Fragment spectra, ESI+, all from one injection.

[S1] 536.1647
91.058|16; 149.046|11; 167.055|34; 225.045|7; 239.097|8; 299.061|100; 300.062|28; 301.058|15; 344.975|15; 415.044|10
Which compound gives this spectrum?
Likely siloxane background ion. Retention 111 s.

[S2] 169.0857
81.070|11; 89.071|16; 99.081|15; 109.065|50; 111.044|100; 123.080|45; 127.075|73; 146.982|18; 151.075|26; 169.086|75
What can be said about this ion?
Likely formula C9H12O3 ([M+H]+, ion C9H13O3+). Retention 111 s.
Assigned peaks: 81.070 C6H9+; 99.081 C6H11O+; 109.065 C7H9O+; 111.044 C6H7O2+; 123.080 C8H11O+; 127.075 C7H11O2+; 151.075 C9H11O2+; 169.086 precursor
Candidates for C9H12O3 [M+H]+, with the chance of each: 2-methyl-2-(2-oxopropyl)cyclopentane-1,3-dione, CC(=O)CC1(C)C(=O)CCC1=O (0.04); 2-(3-oxobutyl)cyclopentane-1,3-dione, CC(=O)CCC1C(=O)CCC1=O (0.04); 2-acetyl-5-methylcyclohexane-1,3-dione, CC(=O)C1C(=O)CC(C)CC1=O (0.03); not listed (0.89)

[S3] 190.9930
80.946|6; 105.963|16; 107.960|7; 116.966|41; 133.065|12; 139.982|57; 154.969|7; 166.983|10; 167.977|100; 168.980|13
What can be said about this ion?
Likely inorganic or metal-containing ion. Retention 116 s.

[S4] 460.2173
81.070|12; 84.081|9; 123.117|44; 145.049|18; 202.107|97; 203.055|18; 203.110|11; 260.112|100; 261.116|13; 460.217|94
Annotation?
Best ion formula, uncertain: C21H34NO10+. Retention 118 s.
Assigned peaks: 81.070 C6H9+; 84.081 C5H10N+; 123.117 C9H15+; 145.049 C6H9O4+; 202.107 C9H16NO4+; 203.055 C8H11O6+; 260.112 C11H18NO6+; 460.217 precursor
Candidates for C21H33NO10 [M+H]+, with the chance of each: CC1(C)CC(OC(=O)CCC(=O)O)CC(C)(C)N1CCOC(=O)CCC(=O)OCC(=O)O (in silico) (0.11); not listed (0.89)

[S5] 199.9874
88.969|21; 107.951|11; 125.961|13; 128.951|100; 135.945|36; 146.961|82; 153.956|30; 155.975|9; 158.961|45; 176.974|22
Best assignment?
Likely inorganic or metal-containing ion. Retention 113 s.

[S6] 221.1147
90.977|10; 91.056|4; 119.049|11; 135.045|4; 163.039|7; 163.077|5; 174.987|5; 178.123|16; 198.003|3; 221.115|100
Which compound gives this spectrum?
The ion is C11H18NaO3+. Another ion of the same compound would help confirm this. Retention 133 s.

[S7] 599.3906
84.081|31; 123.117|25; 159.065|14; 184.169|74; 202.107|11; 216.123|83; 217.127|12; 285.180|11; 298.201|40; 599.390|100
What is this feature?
Best ion formula, uncertain: C31H55N2O9+. Retention 128 s.
Assigned peaks: 84.081 C5H10N+; 123.117 C9H15+; 159.065 C7H11O4+; 184.169 C11H22NO+; 202.107 C9H16NO4+; 216.123 C10H18NO4+; 298.201 C16H28NO4+; 599.390 precursor

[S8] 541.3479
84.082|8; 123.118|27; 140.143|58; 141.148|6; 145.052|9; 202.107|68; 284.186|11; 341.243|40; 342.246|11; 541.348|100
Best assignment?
Best ion formula, uncertain: C28H49N2O8+. Retention 118 s.
Assigned peaks: 140.143 C9H18N+; 145.052 C9H7NO+•; 202.107 C9H16NO4+; 284.186 C15H26NO4+; 341.243 C18H33N2O4+; 541.348 precursor

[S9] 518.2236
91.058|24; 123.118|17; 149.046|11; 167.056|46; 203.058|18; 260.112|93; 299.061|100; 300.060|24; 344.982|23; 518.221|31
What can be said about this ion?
Likely siloxane background ion. Retention 130 s.

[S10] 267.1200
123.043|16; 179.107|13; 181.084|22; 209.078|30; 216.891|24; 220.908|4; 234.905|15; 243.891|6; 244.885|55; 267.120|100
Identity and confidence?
Best ion formula, uncertain: C12H20NaO5+. This scan alone may not settle the call. Retention 121 s.

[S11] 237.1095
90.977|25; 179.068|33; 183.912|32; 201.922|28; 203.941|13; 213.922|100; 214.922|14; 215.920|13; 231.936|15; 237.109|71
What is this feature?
Likely inorganic or metal-containing ion. Retention 110 s.

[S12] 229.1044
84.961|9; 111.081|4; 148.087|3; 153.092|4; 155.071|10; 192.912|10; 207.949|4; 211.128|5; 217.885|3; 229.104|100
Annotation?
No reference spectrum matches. Formula: undetermined. Retention 131 s.

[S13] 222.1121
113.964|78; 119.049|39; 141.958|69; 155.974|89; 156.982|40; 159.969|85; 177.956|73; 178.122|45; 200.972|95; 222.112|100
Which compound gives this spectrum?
The ion is C12H16NO3+. This scan alone may not settle the call. Much of the strong signal is not assigned to this ion. Retention 115 s.

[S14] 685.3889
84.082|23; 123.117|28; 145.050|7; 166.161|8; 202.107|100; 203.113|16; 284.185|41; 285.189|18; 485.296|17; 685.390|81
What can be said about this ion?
Best ion formula, uncertain: C34H57N2O12+. Retention 130 s.
Assigned peaks: 123.117 C9H15+; 145.050 C6H9O4+; 202.107 C9H16NO4+; 284.185 C15H26NO4+; 485.296 C22H45O11+; 685.390 precursor
Candidates for C34H56N2O12 [M+H]+, with the chance of each: CC1(C)CC(OC(=O)CCC(=O)OC2CC(C)(C)N(CCOC(=O)CCC(=O)O)C(C)(C)C2)CC(C)(C)N1CCOC(=O)CCC(=O)O (in silico) (0.19); not listed (0.81)

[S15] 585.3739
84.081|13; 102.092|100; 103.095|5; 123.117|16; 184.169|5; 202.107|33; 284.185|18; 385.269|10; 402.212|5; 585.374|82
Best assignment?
Best ion formula, uncertain: C30H53N2O9+. Retention 116 s.
Assigned peaks: 84.081 C5H10N+; 102.092 C5H12NO+; 123.117 C9H15+; 184.169 C11H22NO+; 202.107 C9H16NO4+; 385.269 C20H37N2O5+; 402.212 C19H32NO8+; 585.374 precursor
Candidates for C30H52N2O9 [M+H]+, with the chance of each: CC1(C)CC(OC(=O)CCC(=O)OC2CC(C)(C)N(CCOC(=O)CCC(=O)O)C(C)(C)C2)CC(C)(C)N1CCO (in silico) (0.10); not listed (0.90)

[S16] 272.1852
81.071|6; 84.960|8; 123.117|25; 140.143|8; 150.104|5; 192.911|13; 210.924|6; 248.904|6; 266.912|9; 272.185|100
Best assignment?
Likely formula C14H25NO4 ([M+H]+, ion C14H26NO4+). Retention 110 s.

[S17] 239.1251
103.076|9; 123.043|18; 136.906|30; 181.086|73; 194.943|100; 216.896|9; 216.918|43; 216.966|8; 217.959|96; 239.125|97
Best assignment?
Best ion formula, uncertain: C11H20NaO4+. Another ion of the same compound would help confirm this. Much of the strong signal is not assigned to this ion. Retention 119 s.

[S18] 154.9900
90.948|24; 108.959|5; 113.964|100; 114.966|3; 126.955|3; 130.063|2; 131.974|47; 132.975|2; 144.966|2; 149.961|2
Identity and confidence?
Likely inorganic or metal-containing ion. Retention 109 s.

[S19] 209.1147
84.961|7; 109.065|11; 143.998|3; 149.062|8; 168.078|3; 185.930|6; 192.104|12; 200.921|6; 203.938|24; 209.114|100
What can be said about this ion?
The ion is C10H18NaO3+. This scan alone may not settle the call. Retention 125 s.

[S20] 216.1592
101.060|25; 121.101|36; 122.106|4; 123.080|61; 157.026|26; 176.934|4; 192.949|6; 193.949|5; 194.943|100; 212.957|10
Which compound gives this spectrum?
Likely formula C11H18O3 ([M+NH4]+, ion C11H22NO3+). Much of the strong signal is not assigned to this ion. Retention 135 s.

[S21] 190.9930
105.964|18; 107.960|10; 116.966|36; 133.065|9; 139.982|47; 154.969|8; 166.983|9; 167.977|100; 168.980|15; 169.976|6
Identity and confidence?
Likely inorganic or metal-containing ion. Retention 137 s.

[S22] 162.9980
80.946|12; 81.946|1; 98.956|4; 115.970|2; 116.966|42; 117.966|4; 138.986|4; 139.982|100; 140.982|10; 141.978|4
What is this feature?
Likely inorganic or metal-containing ion. Retention 131 s.

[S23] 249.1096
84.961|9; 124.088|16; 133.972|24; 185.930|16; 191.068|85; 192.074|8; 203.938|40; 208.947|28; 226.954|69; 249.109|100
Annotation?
Best ion formula, uncertain: C12H18NaO4+. This spectrum alone may not be enough to confirm it. Retention 136 s.

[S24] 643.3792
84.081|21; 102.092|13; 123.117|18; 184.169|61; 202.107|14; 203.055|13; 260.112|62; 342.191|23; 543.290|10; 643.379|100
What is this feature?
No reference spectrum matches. Formula: undetermined. Fragments with one fitting formula: 123.117 C9H15+, 102.092 C5H12NO+, 84.081 C5H10N+. Often a marker: 84.081 (lysine or pipecolate immonium); isomers are possible. Retention 116 s.

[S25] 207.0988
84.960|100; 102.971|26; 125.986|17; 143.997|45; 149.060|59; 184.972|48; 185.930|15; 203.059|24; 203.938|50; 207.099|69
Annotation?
Best ion formula, uncertain: C10H16NaO3+. Another ion of the same compound would help confirm this. Much of the strong signal is not assigned to this ion. Retention 132 s.

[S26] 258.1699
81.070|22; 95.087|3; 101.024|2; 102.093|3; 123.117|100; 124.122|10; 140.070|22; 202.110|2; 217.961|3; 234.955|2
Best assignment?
Best ion formula, uncertain: C13H24NO4+. Another ion of the same compound would help confirm this. Retention 137 s.
Assigned peaks: 81.070 C6H9+; 123.117 C9H15+

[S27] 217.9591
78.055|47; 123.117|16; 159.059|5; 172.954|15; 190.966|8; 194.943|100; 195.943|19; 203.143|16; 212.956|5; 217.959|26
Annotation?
Likely inorganic or metal-containing ion. Retention 118 s.

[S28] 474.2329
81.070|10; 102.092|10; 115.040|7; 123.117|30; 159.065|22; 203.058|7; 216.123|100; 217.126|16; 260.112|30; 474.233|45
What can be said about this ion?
Best ion formula, uncertain: C22H36NO10+. Retention 138 s.
Assigned peaks: 81.070 C6H9+; 102.092 C5H12NO+; 123.117 C9H15+; 159.065 C7H11O4+; 216.123 C10H18NO4+; 474.233 precursor

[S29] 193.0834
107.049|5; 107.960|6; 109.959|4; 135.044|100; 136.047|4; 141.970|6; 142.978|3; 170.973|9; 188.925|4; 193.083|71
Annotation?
The ion is C9H14NaO3+. Another ion of the same compound would help confirm this. Retention 131 s.

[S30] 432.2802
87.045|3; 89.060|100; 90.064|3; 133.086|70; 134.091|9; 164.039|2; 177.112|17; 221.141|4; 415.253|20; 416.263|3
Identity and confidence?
[M+NH4]+ of C18H38O10, probably Nonaethylene glycol, OCCOCCOCCOCCOCCOCCOCCOCCOCCO. Class: Organooxygen compounds. Retention 129 s.
Assigned peaks: 89.060 C4H9O2+ (piece *CCOCCO); 133.086 C6H13O3+ (piece *CCOCCOCCO); 177.112 C8H17O4+ (piece *CCOCCOCCOCCO)
Candidates for C18H38O10 [M+NH4]+, with the chance of each: Nonaethylene glycol, OCCOCCOCCOCCOCCOCCOCCOCCOCCO (0.87); not listed (0.13)

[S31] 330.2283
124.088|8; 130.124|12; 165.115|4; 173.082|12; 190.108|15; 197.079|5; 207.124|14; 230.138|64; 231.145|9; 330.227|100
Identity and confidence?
Likely formula C17H31NO5 ([M+H]+, ion C17H32NO5+). Retention 124 s.
Assigned peaks: 173.082 C8H13O4+; 190.108 C8H16NO4+; 207.124 C9H19O5+; 230.138 C11H20NO4+; 330.227 precursor
Candidates for C17H31NO5 [M+H]+, with the chance of each: CCOC(=O)CCC(=O)OCCN1C(C)(C)CC(O)CC1(C)C (in silico) (0.15); CCOC(=O)CCC(=O)OC(C)N1C(C)(C)CC(O)CC1(C)C (0.09); not listed (0.76)

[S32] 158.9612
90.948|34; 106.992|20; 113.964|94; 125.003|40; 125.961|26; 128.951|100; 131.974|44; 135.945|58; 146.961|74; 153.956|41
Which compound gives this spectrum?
Likely inorganic or metal-containing ion. Retention 116 s.

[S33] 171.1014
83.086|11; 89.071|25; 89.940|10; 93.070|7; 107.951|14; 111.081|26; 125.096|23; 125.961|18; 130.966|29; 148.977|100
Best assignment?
Likely formula C9H14O3 ([M+H]+, ion C9H15O3+). Much of the strong signal is not assigned to this ion. Retention 134 s.

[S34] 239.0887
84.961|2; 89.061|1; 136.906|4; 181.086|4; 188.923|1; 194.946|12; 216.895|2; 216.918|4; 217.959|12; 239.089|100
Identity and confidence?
Best ion formula, uncertain: C10H16NaO5+. This scan alone may not settle the call. Retention 139 s.

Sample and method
Listed for the study as a whole: Homo sapiens, environmental samples
Instrument: Orbitrap (Q-Exactive)
Preparation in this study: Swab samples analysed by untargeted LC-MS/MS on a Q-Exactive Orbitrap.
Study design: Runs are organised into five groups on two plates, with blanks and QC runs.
This injection: material: swab
